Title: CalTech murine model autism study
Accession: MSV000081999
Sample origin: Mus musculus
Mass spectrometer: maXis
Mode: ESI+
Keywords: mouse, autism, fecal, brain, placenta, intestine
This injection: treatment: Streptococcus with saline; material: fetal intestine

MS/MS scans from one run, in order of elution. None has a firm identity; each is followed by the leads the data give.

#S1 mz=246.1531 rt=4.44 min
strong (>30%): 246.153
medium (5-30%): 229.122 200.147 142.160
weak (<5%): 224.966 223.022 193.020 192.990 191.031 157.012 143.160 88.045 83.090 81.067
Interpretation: The ion is C12H24NO2S+. A better scan would help confirm this.

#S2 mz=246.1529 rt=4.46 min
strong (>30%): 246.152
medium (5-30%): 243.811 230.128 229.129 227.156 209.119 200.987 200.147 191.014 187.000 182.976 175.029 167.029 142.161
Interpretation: Tentative composition C12H24NO2S+. A better scan would help confirm this.

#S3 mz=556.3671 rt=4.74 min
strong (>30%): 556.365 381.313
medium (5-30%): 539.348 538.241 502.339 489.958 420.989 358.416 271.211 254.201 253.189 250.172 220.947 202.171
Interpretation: Tentative composition C30H54NO6S+. A better scan would help confirm this.

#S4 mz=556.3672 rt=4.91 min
strong (>30%): 556.368 [C30H54NO6S+ (precursor)]
medium (5-30%): 540.381 538.356 [C30H52NO5S+ (loss of H2O)] 520.346 [C30H50NO4S+ (loss of 2 H2O)] 503.330 502.334 [C30H48NO3S+ (loss of 3 H2O)] 484.326 [C30H46NO2S+ (loss of H8O4)] 381.315 [C27H41O+] 363.307 [C24H43S+] 281.224 267.214 [C17H31S+] 253.196 [C19H25+] 201.162 143.086 [C11H11+]
Interpretation: Tentative composition C30H54NO6S+. (p = 0.80).
Possible structures for C30H53NO6S [M+H]+ (probability): CC1CC2CC(O)CCC2(C)C2CC(O)C3(C)C(C(C)CCC(=O)N(CCS(=O)(=O)O)C(C)C)CCC3C12: 6%; CC(C)CC(CS(=O)(=O)O)NC(=O)CCC(C)C1CCC2C3CCC4CC(O)CCC4(C)C3CC(O)C12C: 6%; none of these: 88%

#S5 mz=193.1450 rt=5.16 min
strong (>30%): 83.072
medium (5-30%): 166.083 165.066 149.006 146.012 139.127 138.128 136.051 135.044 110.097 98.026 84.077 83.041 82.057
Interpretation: Small ions: 138.128 C9H16N+, 110.097 C7H12N+. No formula scored well. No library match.

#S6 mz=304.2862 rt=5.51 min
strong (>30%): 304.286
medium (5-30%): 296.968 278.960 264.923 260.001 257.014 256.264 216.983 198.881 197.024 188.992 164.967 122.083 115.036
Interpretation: Tentative composition C17H38NO3+. A better scan would help confirm this. Much of the strong signal is not assigned to this ion.

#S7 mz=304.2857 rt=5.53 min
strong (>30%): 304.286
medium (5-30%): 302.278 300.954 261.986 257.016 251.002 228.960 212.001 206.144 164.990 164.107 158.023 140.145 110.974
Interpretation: Tentative composition C17H38NO3+. A better scan would help confirm this.

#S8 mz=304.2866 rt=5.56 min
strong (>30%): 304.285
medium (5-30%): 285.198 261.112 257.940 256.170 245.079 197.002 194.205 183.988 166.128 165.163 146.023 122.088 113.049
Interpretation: Tentative composition C17H38NO3+. A better scan would help confirm this. Much of the strong signal is not assigned to this ion.

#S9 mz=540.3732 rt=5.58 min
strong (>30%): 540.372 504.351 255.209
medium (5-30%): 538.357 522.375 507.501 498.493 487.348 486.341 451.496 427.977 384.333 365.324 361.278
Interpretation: Tentative composition C30H54NO5S+. A better scan would help confirm this.

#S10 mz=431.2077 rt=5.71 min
strong (>30%): 429.288 297.135 133.065 [C9H9O+]
medium (5-30%): 408.681 387.984 356.039 320.988 310.919 261.109 210.090 152.069 147.061 134.068 129.056
Interpretation: Tentative composition C24H31O7+. A better scan would help confirm this. (p = 0.76)

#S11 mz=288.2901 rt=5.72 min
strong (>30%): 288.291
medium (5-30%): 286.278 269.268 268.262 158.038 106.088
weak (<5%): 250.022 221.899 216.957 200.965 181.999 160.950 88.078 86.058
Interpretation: Tentative composition C17H38NO2+.

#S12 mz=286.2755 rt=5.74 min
strong (>30%): 286.275 [C17H36NO2+ (precursor)] 268.263 [C17H34NO+ (loss of H2O)]
medium (5-30%): 269.275 268.222 267.116 230.995 206.966 141.072 132.926 118.083 104.069 86.060 [C4H8NO+] 83.086 [C6H11+]
weak (<5%): 101.059 [C5H9O2+]
Interpretation: The ion is C17H36NO2+. A better scan would help confirm this. (p = 0.92).
Possible structures for C17H35NO2 [M+H]+ (probability): 3-dehydro-15-methylhexadecasphinganine, CC(C)CCCCCCCCCCCC(=O)C(N)CO: 4%; none of these: 96%

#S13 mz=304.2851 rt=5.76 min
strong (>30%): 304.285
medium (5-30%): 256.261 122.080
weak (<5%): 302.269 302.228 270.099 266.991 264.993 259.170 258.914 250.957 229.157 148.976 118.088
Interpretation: Tentative composition C17H38NO3+.

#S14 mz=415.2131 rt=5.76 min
strong (>30%): 119.085 [C9H11+]
medium (5-30%): 415.213 [C24H31O6+ (precursor)] 345.227 281.141 147.063 135.082 133.064 [C9H9O+] 120.088
weak (<5%): 367.188 309.936 301.960 269.072 200.245 85.029 [C4H5O2+]
Interpretation: Tentative composition C24H31O6+. (p = 0.53)

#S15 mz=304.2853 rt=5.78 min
strong (>30%): 304.285 [C17H38NO3+ (precursor)]
medium (5-30%): 122.082 [C4H12NO3+]
weak (<5%): 293.027 271.991 264.009 256.264 [C16H34NO+ (loss of CH4O2)] 253.002 228.031 212.894 201.990 184.980 118.886 118.086 [C5H12NO2+] 102.056
Interpretation: Tentative composition C17H38NO3+. (p = 0.57)

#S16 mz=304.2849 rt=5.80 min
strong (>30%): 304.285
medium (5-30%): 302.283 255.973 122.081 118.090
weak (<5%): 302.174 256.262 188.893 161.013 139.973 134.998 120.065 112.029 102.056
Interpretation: Tentative composition C17H38NO3+.

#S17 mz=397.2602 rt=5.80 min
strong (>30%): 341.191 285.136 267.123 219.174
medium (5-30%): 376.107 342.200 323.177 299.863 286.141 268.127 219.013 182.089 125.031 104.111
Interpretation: Tentative composition C22H37O6+. A better scan would help confirm this.

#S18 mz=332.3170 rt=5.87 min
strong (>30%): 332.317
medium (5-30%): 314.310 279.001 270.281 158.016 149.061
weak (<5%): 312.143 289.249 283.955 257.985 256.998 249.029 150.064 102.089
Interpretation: Tentative composition C19H42NO3+. A better scan would help confirm this.

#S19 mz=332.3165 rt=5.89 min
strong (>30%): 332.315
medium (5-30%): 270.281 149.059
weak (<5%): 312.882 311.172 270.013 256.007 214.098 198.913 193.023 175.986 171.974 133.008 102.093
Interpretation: Tentative composition C19H42NO3+. A better scan would help confirm this.

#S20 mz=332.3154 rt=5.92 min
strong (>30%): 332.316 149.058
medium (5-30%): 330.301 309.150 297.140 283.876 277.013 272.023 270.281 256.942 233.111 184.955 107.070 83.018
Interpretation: Tentative composition C19H42NO3+. A better scan would help confirm this.

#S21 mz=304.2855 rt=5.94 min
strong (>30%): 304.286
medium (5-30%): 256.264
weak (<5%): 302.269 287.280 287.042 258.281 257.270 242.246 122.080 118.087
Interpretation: The ion is C17H38NO3+.

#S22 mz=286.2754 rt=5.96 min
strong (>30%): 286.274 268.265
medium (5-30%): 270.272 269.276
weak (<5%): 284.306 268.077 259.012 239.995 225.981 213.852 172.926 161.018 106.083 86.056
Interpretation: The ion is C17H36NO2+. A better scan would help confirm this.

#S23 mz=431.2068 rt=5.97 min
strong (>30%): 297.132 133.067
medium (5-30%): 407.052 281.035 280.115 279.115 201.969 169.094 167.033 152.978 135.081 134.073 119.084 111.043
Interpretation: Tentative composition C24H31O7+. Much of the strong signal is not assigned to this ion.

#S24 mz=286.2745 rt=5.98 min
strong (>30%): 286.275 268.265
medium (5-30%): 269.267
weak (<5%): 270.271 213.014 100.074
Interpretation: The ion is C17H36NO2+. A better scan would help confirm this.

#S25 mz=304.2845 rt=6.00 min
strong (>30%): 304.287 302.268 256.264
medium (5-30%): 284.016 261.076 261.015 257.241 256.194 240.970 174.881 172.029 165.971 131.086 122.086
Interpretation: Tentative formulas, best first: C17H38NO3+, score 0.13. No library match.

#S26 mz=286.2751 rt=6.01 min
strong (>30%): 286.275 [C17H36NO2+ (precursor)] 268.264 [C17H34NO+ (loss of H2O)]
medium (5-30%): 269.270
weak (<5%): 232.975 118.090 86.058
Interpretation: Ion C17H36NO2+, likely [M+H]+ of C17H35NO2; structure open. A better scan would help confirm this. (p = 0.77)

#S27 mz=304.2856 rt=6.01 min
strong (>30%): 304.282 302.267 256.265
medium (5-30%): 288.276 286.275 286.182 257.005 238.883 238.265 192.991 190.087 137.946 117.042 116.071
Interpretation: Mass differences fit H2O to 286.275. No formula scored well. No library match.

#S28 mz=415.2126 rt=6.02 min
strong (>30%): 415.211 [C24H31O6+ (precursor)] 135.081 [C9H11O+] 119.085 [C9H11+]
medium (5-30%): 395.016 370.901 341.221 327.114 315.099 300.952 281.932 210.972 147.072 136.081 120.088
Interpretation: Tentative composition C24H31O6+. (p = 0.80)

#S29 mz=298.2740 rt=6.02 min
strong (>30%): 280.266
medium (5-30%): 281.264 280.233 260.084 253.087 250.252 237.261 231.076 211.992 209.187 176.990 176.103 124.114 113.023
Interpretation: The ion is C18H36NO2+.
